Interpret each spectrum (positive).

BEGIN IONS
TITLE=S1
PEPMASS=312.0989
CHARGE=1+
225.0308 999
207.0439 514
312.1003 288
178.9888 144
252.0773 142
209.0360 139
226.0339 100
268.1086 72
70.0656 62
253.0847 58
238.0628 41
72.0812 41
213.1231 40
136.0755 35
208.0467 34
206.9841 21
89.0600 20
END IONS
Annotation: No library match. Formula candidates: C16H14N3O4+ (score 0.22, explains 73%). Mass differences fit C2H4O2 to 252.0773. Fragments with one fitting formula: 70.0656 C4H8N+. Retention time: 0.4 min.

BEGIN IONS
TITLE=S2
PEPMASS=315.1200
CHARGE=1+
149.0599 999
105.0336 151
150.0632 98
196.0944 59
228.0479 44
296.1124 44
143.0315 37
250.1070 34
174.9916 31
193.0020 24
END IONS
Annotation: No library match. No formula scored well. Retention time: 0.4 min.

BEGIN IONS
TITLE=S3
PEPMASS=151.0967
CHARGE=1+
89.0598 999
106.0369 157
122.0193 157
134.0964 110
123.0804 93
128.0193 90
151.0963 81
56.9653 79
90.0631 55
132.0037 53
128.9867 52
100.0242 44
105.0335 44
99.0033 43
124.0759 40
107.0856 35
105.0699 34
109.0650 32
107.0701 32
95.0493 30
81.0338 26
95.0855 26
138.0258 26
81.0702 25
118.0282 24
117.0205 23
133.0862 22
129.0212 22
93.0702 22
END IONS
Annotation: Likely formula C6H14O4 ([M+H]+, ion C6H15O4+). This scan alone may not settle the call. Retention time: 0.4 min.
Ranked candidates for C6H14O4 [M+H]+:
  Triethylene glycol, OCCOCCOCCO 42%
  1-[2-(2-hydroxyethoxy)ethoxy]ethanol, CC(O)OCCOCCO 3%
  something else 55%
Peak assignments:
  151.0963: C6H15O4+ (precursor)
  89.0598: C4H9O2+

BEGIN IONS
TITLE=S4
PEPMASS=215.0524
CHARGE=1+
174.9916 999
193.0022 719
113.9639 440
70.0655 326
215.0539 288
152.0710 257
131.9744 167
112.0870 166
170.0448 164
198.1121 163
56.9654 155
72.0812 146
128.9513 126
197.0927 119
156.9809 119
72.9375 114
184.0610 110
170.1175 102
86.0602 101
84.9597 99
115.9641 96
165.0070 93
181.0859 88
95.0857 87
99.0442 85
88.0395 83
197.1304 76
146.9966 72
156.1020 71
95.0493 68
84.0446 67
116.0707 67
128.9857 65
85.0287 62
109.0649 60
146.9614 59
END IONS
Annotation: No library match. No formula scored well. Fragments with one fitting formula: 85.0287 C4H5O2+, 84.0446 C4H6NO+. Retention time: 0.4 min.

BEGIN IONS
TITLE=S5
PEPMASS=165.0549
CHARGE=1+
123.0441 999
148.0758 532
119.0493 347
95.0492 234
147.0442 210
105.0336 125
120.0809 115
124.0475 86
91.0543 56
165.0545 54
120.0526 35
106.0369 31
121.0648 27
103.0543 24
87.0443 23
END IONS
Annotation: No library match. No formula scored well. Mass differences fit H2O to 147.0442, C2H2O to 123.0441, CH2O2 to 119.0493, C2H4O2 to 105.0336. Fragments with one fitting formula: 91.0543 C7H7+. Retention time: 0.4 min.

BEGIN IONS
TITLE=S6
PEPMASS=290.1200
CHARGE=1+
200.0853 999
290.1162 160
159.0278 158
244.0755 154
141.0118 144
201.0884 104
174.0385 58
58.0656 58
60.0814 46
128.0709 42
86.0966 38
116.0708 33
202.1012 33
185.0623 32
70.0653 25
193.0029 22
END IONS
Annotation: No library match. Formula candidates: C16H20NO2S+ (score 0.21, explains 61%). Fragments with one fitting formula: 58.0656 C3H8N+. Retention time: 0.4 min.

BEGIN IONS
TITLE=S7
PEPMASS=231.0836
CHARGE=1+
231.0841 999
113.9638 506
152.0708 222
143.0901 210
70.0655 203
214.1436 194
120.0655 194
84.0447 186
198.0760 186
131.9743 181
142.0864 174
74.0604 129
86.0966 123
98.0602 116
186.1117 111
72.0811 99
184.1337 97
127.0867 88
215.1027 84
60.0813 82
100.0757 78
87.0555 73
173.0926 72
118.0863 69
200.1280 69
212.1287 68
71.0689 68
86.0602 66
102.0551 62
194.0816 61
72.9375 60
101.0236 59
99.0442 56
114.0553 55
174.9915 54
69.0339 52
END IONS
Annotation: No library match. No formula scored well. Fragments with one fitting formula: 120.0655 C4H10NO3+, 114.0553 C5H8NO2+, 102.0551 C4H8NO2+, 87.0555 C3H7N2O+, 86.0602 C4H8NO+, 84.0447 C4H6NO+, 69.0339 C4H5O+. Often a marker: 84.0447 (glutamate or glutamine fragment); isomers are possible. Retention time: 0.4 min.

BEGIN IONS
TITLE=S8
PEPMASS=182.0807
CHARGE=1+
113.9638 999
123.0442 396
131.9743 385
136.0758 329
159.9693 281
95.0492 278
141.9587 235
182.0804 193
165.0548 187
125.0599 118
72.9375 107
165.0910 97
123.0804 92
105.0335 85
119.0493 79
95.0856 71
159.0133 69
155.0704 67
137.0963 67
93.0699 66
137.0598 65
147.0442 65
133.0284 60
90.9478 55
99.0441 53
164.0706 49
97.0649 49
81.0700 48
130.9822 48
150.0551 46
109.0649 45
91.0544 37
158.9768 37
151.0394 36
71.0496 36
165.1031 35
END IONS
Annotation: The ion is C9H12NO3+. Much of the strong signal is not assigned to this ion. Retention time: 0.4 min.

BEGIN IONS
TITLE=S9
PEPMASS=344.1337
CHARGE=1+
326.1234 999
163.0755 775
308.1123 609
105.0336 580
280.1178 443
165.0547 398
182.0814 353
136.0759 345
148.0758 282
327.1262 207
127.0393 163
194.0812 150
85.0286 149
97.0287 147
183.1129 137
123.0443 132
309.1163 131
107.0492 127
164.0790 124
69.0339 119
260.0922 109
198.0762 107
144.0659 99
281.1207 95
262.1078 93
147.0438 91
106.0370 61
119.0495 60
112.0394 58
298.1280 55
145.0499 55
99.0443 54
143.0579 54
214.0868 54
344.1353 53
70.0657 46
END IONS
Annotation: Tentatively N-Fructosyl tyrosine, O=C(O)C(Cc1ccc(O)cc1)NCC1(O)OC(CO)C(O)C1O or a related isomer (C15H21NO8, [M+H]+). Likely class: Carboxylic acids and derivatives. Retention time: 0.4 min.
Ranked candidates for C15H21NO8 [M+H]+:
  N-(1-deoxy-fructopyranos-1-yl)-tyrosine betaine, O=C(O)C(Cc1ccc(O)cc1)NCC1(O)OCC(O)C(O)C1O 17%
  N-Fructosyl tyrosine, O=C(O)C(Cc1ccc(O)cc1)NCC1(O)OC(CO)C(O)C1O 9%
  something else 74%
Peak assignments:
  344.1353: C15H22NO8+ (precursor)
  326.1234: C15H20NO7+
  308.1123: C15H18NO6+
  298.1280: C14H20NO6+
  280.1178: C14H18NO5+
  262.1078: C14H16NO4+
  260.0922: C14H14NO4+
  214.0868: C13H12NO2+
  198.0762: C9H12NO4+
  194.0812: C10H12NO3+
  182.0814: C9H12NO3+
  165.0547: C9H9O3+
  163.0755: C10H11O2+
  148.0758: C9H10NO+
  147.0438: C9H7O2+
  145.0499: C6H9O4+
  144.0659: C6H10NO3+
  136.0759: C8H10NO+
  127.0393: C6H7O3+
  123.0443: C7H7O2+
  119.0495: C8H7O+
  112.0394: C5H6NO2+
  107.0492: C7H7O+
  105.0336: C7H5O+
  99.0443: C5H7O2+
  97.0287: C5H5O2+
  85.0286: C4H5O2+
  70.0657: C4H8N+
  69.0339: C4H5O+

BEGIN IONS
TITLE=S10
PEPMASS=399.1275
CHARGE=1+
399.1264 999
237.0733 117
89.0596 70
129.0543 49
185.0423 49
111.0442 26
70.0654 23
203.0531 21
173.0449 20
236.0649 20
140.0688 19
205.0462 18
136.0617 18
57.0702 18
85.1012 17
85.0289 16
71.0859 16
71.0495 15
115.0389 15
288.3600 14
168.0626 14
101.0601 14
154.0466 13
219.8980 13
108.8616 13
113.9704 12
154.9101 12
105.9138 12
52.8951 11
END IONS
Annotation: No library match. No formula scored well. Mass differences fit C6H10O5 to 237.0733. Fragments with one fitting formula: 115.0389 C5H7O3+, 101.0601 C5H9O2+, 89.0596 C4H9O2+, 85.1012 C6H13+, 85.0289 C4H5O2+, 71.0859 C5H11+, 70.0654 C4H8N+, 57.0702 C4H9+. Often a marker: 89.0596 (polyethylene glycol unit), 70.0654 (proline immonium); isomers are possible. Retention time: 0.4 min.

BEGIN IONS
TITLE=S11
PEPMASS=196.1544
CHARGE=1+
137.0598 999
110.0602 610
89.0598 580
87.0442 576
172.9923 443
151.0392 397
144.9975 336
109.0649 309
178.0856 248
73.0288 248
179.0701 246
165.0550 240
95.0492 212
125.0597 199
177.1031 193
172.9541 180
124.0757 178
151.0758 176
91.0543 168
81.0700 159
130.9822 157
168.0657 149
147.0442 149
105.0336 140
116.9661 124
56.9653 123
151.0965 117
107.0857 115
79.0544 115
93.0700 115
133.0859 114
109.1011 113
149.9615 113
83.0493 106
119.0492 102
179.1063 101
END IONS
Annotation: Ion formula probably C8H22NO4+. Much of the strong signal is not assigned to this ion. Retention time: 0.4 min.

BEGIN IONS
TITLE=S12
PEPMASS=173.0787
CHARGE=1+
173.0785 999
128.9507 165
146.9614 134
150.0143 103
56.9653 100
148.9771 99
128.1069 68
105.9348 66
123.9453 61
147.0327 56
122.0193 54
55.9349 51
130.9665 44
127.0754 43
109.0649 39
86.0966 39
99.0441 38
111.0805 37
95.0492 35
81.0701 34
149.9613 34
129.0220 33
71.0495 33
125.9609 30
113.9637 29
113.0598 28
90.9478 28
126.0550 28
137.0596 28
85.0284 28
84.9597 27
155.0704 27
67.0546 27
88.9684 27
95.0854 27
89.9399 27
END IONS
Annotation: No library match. No formula scored well. Retention time: 0.4 min.

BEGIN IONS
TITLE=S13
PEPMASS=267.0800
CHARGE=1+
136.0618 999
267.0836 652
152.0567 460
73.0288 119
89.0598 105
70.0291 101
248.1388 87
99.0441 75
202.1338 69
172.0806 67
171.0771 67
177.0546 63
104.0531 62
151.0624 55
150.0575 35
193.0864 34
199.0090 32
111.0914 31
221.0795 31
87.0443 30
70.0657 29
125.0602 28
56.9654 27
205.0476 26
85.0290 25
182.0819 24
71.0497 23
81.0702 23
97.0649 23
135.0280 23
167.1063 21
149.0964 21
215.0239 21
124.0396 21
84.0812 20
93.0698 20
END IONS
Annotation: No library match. No formula scored well. Fragments with one fitting formula: 89.0598 C4H9O2+, 73.0288 C3H5O2+, 70.0291 C3H4NO+. Retention time: 0.4 min.

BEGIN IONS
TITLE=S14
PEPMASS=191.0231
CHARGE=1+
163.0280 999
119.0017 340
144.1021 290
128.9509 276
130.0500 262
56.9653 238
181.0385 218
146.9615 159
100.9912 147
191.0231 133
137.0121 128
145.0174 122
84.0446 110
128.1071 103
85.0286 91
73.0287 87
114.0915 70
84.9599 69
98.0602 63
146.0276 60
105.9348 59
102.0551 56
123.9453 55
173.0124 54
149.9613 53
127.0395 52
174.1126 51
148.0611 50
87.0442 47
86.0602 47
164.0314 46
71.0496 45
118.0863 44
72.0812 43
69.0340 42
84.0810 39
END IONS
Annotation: Reads as calcium adduct ion (CaC5H11O5+). Retention time: 0.4 min.

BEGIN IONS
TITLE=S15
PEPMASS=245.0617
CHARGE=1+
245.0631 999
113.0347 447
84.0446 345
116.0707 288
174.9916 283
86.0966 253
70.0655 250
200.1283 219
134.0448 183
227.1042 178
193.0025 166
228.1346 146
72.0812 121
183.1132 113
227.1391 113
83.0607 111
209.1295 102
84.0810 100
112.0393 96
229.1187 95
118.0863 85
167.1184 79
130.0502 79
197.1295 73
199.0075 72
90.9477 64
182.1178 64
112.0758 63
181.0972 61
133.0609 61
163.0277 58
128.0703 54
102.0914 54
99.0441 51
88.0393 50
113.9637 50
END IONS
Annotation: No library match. No formula scored well. Retention time: 0.4 min.

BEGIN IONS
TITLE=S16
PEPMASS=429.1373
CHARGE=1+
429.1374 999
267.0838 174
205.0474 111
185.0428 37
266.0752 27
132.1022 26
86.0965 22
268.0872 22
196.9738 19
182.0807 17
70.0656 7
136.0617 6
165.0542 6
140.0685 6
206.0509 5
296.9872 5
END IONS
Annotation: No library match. No formula scored well. Mass differences fit C6H10O5 to 267.0838. Fragments with one fitting formula: 86.0965 C5H12N+. Retention time: 0.4 min.

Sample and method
Source: Homo sapiens
Instrument: Q Exactive
Study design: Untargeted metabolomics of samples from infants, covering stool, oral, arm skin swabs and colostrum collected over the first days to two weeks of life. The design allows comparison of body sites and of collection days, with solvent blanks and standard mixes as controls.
This injection: material: arm skin swab; method: C18 reverse phase, positive ESI, Q Exactive; extract: ethanol-water (9:1); time: day 5
Keywords: SEED, untargeted metabolomics, fecal
